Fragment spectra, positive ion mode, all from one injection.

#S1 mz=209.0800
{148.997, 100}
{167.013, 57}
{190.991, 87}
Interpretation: Ion formula probably C11H13O4+. This scan alone may not settle the call. Much of the strong signal is not assigned to this ion. RT 1217 s.

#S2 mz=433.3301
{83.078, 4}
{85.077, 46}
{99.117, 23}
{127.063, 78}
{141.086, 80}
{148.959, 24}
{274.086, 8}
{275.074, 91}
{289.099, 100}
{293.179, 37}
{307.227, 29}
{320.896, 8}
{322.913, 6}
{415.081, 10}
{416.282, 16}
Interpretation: Small ions: 99.117 C7H15+, 85.077 C4H9N2+. RT 1043 s.

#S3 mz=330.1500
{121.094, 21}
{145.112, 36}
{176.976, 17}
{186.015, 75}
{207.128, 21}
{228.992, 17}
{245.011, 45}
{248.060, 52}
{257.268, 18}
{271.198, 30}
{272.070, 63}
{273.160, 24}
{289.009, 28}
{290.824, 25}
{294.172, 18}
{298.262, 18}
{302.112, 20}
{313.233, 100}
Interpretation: Unknown. RT 476 s.

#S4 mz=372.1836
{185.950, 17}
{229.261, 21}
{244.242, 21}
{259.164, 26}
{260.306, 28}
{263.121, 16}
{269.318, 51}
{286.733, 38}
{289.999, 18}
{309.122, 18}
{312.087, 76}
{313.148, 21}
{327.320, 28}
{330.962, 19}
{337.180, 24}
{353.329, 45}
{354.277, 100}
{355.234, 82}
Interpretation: No annotation. RT 352 s.

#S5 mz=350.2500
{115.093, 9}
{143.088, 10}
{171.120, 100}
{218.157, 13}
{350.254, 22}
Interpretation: Ranked ion formulas (unconfirmed): C21H36NOS+, score 0.89. If right, neutral C21H35NOS, [M+H]+. RT 462 s.

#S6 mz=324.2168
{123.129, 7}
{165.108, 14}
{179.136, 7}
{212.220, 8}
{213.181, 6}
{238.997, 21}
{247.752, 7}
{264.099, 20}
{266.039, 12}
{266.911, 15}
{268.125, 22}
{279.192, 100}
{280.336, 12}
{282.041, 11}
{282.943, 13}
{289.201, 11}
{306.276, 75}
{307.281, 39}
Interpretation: Ion formula probably C18H30NO4+. Much of the strong signal is not assigned to this ion. RT 454 s.

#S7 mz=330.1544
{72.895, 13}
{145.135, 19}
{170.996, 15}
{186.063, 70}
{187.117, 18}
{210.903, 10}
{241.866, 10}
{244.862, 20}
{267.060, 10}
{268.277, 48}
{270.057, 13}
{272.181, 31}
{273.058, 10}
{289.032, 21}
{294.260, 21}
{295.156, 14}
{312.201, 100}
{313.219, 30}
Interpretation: Small ions: 145.135 C7H17N2O+. RT 673 s.

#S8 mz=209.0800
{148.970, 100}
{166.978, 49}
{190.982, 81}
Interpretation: Likely inorganic or metal-containing ion. RT 1173 s.

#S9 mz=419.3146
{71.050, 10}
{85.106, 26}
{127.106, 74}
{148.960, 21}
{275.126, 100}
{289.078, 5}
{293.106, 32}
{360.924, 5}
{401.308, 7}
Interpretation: Ion formula probably C26H43O4+. Much of the strong signal is not assigned to this ion. RT 1213 s.

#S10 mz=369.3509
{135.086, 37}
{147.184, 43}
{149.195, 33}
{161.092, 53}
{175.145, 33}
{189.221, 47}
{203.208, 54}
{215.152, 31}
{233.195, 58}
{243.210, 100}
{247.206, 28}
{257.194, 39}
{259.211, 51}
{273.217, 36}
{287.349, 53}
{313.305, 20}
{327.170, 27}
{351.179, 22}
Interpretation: Ion formula probably C27H45+. Much of the strong signal is not assigned to this ion. RT 394 s.

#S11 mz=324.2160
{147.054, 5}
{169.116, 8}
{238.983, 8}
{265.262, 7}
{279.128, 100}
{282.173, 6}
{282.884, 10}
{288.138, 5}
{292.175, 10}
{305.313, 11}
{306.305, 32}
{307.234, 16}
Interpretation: Ion formula probably C18H30NO4+. Much of the strong signal is not assigned to this ion. RT 396 s.

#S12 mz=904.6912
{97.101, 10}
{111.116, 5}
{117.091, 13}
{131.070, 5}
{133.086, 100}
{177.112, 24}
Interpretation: [M+NH4]+ of C46H94O15; a weak lead is CCCCCCCCCCCCCCCCCCOCCOCCOCCOCCOCCOCCOCCOCCOCCOCCOCCOCCOCCOCCO or something close to it. RT 673 s.
Possible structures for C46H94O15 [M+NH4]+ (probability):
  CCCCCCCCCCCCCCCCCCOCCOCCOCCOCCOCCOCCOCCOCCOCCOCCOCCOCCOCCOCCO: 0.60
  not listed: 0.40

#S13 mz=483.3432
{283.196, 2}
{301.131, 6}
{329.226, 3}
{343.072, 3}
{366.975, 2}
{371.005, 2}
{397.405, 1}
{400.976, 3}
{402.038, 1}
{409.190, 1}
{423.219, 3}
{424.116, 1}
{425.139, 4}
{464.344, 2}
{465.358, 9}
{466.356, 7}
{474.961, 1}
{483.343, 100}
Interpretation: Ion formula probably C29H48NaO4+. Another ion of the same compound would help confirm this. RT 2003 s.

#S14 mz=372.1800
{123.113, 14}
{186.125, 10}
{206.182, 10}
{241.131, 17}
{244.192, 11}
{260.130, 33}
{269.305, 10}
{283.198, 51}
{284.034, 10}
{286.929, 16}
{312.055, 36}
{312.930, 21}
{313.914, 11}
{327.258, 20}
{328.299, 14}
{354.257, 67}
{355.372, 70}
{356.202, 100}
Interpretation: Ion formula probably C21H26NO5+. RT 437 s.

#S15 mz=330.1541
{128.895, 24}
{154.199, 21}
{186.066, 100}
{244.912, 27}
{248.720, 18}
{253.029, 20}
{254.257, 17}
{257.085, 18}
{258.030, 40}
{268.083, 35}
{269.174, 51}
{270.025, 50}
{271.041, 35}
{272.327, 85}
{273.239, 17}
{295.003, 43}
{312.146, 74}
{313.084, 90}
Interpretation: Neutral losses: H2O to 312.146. RT 462 s.

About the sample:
MS platform: LTQ Velos ETD
Study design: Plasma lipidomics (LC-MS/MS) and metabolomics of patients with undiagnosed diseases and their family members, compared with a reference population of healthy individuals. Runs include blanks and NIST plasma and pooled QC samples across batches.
This injection: method: LC-MS/MS lipidomics, positive mode; run type: blank
Dataset: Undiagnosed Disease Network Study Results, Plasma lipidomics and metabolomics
